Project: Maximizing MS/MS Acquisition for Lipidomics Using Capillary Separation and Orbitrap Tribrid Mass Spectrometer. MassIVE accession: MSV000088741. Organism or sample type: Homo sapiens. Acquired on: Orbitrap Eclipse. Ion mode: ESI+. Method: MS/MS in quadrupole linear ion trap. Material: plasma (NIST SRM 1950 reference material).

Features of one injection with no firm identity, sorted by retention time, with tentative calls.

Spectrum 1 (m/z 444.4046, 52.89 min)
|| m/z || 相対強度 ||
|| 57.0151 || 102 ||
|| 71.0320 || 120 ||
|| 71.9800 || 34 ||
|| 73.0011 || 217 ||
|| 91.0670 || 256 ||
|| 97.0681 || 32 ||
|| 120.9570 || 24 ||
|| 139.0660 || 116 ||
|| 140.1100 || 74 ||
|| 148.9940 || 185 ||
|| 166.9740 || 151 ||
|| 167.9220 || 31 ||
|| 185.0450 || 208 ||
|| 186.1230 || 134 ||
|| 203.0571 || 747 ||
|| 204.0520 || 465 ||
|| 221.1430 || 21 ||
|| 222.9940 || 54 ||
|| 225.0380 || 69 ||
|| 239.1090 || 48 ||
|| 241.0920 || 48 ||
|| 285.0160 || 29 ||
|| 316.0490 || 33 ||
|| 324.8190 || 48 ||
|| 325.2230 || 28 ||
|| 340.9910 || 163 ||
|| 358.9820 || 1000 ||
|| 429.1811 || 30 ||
Best ion formula, uncertain: C26H54NO4+. Some main peaks are unassigned, so the spectrum may be mixed.

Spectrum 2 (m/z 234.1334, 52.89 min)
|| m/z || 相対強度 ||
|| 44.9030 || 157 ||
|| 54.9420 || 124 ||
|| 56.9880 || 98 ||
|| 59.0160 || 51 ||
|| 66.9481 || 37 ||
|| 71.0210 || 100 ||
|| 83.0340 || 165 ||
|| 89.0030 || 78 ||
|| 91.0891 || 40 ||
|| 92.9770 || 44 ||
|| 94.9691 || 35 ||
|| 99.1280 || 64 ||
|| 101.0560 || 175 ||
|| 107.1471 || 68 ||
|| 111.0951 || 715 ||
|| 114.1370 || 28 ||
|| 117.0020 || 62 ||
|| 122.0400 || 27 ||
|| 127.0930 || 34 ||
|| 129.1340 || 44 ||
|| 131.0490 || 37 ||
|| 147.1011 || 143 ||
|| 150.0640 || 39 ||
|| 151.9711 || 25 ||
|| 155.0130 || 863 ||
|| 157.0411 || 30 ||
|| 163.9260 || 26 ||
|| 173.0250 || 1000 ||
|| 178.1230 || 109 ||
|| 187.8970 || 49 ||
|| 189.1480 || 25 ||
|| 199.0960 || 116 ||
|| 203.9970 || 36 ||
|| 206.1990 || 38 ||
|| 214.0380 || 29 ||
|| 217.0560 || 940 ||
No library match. No confident formula. Neutral losses: H2O + NH3 to 199.0960.

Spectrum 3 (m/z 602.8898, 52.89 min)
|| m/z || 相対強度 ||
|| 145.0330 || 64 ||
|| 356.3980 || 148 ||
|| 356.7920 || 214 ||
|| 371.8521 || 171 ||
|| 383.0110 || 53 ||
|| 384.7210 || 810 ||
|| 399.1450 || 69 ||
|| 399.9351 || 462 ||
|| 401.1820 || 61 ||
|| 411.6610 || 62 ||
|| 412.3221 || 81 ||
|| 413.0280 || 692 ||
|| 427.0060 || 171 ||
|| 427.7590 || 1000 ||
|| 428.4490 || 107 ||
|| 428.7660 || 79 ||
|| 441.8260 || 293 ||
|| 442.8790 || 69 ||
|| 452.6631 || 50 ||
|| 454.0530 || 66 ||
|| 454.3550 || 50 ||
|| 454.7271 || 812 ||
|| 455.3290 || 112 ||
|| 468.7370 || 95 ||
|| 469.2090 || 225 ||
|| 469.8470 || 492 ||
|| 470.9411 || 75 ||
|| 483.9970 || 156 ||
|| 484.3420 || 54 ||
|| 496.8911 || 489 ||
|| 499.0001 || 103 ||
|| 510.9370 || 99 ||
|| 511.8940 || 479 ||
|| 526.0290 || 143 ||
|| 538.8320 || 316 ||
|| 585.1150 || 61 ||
Likely inorganic or metal-containing ion.

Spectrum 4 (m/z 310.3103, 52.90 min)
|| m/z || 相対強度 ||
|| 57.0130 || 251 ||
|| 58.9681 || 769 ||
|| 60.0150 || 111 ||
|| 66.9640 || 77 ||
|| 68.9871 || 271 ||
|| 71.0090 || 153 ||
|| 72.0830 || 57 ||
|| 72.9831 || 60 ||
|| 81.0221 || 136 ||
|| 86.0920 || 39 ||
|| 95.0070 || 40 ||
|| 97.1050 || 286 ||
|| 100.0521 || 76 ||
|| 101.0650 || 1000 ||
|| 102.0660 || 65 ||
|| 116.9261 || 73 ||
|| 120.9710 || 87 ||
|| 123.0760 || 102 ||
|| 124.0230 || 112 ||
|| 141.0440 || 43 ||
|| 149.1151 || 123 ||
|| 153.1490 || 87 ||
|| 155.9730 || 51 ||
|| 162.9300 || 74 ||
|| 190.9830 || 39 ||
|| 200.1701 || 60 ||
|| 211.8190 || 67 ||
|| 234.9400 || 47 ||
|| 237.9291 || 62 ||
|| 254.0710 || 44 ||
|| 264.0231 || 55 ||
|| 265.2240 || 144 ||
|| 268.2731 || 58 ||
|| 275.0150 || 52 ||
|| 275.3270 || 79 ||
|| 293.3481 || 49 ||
Best ion formula, uncertain: C20H40NO+. Some main peaks are unassigned, so the spectrum may be mixed.

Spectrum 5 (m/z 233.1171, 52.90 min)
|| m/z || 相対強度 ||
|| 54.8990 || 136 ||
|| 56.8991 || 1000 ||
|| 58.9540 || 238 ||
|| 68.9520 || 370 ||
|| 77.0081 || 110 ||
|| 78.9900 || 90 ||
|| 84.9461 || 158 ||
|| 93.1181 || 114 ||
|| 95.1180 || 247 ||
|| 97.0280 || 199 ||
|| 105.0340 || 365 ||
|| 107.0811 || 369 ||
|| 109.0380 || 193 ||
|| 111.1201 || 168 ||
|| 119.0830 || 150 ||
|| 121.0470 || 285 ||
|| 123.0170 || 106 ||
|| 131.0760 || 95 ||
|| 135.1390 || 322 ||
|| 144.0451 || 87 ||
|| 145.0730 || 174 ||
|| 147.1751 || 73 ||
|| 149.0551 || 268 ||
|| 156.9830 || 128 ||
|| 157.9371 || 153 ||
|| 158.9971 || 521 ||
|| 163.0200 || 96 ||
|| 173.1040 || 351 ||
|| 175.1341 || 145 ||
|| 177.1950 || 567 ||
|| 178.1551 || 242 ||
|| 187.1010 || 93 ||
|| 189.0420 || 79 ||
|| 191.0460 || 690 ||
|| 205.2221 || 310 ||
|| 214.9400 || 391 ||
Best ion formula, uncertain: C14H17O3+. Some main peaks are unassigned, so the spectrum may be mixed.

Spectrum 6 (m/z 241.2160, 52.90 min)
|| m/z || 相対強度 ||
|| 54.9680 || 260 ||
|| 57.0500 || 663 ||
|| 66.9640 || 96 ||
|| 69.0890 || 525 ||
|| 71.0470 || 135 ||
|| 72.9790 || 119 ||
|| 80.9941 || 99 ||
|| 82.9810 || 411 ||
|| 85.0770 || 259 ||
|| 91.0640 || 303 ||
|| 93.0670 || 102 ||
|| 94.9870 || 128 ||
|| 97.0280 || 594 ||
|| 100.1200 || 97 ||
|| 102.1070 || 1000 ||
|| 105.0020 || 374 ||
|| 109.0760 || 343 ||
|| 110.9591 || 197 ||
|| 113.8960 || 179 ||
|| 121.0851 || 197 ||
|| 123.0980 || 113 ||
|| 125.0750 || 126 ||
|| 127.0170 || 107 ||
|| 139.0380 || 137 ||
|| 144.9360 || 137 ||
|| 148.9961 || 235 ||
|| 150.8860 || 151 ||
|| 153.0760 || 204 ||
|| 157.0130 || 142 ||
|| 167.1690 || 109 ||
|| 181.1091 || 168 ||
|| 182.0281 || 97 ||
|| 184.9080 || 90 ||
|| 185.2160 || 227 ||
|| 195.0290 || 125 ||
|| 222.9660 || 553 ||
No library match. No confident formula.

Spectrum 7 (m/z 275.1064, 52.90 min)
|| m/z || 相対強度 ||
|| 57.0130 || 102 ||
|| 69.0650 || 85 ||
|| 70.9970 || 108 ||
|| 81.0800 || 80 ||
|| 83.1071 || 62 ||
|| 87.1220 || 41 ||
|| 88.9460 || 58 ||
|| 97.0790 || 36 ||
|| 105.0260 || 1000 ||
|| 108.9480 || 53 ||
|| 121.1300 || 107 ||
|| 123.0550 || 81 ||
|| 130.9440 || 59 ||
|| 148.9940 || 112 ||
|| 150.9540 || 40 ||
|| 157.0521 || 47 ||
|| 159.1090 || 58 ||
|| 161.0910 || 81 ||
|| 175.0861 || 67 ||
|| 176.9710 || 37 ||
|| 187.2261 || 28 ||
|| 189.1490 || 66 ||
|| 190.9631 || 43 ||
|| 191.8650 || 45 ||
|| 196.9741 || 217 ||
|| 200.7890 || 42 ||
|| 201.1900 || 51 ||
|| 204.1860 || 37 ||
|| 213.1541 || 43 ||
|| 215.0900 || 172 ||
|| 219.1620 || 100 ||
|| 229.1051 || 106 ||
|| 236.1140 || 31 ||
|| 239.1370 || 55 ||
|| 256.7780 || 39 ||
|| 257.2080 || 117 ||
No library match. No confident formula.

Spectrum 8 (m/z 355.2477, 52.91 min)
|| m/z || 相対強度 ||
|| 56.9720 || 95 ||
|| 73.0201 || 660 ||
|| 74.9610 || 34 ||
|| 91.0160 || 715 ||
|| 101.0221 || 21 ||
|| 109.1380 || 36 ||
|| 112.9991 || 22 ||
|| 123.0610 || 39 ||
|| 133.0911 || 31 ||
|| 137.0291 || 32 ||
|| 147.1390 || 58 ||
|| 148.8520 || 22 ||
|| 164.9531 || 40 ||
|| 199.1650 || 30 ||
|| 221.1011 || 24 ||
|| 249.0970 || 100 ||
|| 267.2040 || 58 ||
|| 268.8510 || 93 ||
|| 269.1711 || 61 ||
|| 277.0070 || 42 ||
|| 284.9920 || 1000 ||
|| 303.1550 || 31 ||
Likely siloxane background ion. A better scan would help confirm this.

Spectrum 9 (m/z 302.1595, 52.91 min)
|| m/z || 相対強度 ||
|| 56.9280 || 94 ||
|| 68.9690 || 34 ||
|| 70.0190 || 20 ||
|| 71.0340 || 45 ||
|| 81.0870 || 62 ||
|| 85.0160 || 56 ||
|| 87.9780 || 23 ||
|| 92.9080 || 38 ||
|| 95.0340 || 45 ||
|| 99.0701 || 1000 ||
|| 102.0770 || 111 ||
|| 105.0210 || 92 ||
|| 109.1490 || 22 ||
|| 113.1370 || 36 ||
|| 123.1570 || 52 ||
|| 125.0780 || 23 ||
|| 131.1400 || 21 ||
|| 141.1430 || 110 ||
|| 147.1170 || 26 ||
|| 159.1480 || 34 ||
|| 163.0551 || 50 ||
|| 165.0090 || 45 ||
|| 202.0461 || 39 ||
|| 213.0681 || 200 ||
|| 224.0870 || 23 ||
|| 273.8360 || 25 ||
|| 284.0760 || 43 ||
Best ion formula, uncertain: C14H24NO6+. A better scan would help confirm this. Some main peaks are unassigned, so the spectrum may be mixed.

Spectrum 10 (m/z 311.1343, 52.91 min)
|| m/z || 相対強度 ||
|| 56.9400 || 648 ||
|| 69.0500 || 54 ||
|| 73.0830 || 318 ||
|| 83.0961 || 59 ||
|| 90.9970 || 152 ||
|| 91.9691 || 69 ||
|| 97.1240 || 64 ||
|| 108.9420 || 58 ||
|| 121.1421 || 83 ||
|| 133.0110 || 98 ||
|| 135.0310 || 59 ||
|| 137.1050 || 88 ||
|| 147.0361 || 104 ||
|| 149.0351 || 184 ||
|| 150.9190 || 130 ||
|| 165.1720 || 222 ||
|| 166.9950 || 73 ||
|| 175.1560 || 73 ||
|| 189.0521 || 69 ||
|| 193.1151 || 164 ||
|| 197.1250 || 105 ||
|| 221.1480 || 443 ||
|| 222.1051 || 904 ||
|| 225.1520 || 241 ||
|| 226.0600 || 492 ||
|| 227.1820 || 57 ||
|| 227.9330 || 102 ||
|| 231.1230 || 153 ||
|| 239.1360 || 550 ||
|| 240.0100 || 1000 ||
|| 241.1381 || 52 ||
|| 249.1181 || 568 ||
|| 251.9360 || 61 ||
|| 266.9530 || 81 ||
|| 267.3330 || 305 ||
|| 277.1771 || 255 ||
Likely siloxane background ion. A better scan would help confirm this.

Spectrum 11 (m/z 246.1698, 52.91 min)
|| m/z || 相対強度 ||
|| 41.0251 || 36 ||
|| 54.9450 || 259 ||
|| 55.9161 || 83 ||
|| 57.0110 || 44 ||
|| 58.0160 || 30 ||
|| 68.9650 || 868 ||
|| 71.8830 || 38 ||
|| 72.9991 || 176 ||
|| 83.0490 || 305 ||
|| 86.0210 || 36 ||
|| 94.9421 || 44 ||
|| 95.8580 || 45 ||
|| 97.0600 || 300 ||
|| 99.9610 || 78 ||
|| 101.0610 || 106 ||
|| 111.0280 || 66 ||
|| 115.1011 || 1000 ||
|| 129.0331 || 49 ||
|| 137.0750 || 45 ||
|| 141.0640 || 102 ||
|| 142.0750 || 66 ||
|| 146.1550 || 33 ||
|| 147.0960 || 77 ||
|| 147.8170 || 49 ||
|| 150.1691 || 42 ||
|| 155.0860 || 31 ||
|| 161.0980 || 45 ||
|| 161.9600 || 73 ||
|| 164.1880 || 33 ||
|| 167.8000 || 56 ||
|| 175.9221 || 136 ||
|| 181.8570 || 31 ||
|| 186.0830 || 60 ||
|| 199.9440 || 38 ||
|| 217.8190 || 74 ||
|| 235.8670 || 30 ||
Best ion formula, uncertain: C12H24NO4+. Some main peaks are unassigned, so the spectrum may be mixed.

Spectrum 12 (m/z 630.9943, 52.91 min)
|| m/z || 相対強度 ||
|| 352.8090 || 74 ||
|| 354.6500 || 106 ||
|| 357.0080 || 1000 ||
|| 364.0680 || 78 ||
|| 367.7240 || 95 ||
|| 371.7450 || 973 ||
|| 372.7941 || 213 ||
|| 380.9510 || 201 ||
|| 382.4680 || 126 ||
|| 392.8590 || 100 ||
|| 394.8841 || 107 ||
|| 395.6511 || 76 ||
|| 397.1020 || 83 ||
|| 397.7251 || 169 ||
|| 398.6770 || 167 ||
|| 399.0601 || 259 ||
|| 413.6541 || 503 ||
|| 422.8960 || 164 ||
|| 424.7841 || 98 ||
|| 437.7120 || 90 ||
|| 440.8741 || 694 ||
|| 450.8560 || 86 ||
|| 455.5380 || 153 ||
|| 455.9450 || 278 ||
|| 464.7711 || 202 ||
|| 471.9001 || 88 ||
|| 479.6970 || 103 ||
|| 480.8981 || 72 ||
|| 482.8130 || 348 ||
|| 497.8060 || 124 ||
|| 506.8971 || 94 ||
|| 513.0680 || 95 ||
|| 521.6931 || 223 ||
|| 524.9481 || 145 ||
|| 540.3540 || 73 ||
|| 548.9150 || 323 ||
Likely inorganic or metal-containing ion.

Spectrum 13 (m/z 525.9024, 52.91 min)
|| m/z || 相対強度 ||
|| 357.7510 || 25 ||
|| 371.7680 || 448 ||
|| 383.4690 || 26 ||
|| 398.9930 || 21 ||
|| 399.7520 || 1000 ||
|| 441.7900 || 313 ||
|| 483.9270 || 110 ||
Likely inorganic or metal-containing ion.

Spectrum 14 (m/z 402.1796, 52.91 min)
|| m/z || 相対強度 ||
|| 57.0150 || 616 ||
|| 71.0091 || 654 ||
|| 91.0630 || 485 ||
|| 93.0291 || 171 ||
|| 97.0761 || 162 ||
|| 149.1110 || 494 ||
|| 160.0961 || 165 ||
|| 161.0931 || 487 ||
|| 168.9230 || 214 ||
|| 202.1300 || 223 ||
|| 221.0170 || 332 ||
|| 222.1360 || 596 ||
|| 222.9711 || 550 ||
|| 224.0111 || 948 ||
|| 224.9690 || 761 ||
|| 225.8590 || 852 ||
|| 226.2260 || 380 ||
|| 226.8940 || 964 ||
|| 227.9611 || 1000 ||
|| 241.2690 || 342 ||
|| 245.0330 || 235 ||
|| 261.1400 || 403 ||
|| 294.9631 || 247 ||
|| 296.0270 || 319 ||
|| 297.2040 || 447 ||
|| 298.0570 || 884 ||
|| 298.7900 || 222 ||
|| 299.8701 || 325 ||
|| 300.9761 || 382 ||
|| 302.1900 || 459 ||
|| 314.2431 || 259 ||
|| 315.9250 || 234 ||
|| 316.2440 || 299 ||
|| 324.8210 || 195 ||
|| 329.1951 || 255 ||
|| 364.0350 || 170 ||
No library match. No confident formula.

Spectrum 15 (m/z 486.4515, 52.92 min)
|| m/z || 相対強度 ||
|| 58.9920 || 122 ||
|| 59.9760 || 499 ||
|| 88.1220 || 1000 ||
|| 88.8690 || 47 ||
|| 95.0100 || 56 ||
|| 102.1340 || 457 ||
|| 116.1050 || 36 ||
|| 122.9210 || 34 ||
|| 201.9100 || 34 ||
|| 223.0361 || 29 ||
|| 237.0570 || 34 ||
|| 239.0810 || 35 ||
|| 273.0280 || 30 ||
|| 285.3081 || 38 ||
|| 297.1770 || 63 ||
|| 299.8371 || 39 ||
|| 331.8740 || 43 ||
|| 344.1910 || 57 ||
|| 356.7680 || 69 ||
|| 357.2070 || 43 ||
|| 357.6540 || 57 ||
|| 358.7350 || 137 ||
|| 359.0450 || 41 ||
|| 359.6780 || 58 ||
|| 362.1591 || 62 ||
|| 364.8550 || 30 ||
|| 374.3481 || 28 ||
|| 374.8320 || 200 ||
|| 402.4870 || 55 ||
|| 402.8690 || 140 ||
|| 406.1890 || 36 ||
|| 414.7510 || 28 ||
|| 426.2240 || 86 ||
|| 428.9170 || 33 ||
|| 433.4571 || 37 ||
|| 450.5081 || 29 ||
Best ion formula, uncertain: C29H60NO4+. Some main peaks are unassigned, so the spectrum may be mixed.

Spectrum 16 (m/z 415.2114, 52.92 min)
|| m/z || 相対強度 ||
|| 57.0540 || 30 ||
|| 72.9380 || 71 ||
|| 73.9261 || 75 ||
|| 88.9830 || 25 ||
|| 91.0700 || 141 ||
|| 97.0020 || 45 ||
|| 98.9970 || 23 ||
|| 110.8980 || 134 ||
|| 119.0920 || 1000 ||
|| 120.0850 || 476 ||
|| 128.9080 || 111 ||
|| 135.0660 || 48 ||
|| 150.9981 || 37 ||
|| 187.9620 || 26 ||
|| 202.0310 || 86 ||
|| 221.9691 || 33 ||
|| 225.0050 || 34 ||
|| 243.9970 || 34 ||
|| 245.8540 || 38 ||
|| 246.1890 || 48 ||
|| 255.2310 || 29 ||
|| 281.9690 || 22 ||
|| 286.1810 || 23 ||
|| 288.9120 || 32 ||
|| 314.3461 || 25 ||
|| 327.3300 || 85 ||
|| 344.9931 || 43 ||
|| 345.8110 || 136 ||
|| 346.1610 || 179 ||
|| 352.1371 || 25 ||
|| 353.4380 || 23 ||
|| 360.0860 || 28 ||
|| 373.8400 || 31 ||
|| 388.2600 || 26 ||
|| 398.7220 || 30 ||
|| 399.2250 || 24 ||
Best ion formula, uncertain: C24H31O6+. A better scan would help confirm this. Some main peaks are unassigned, so the spectrum may be mixed.
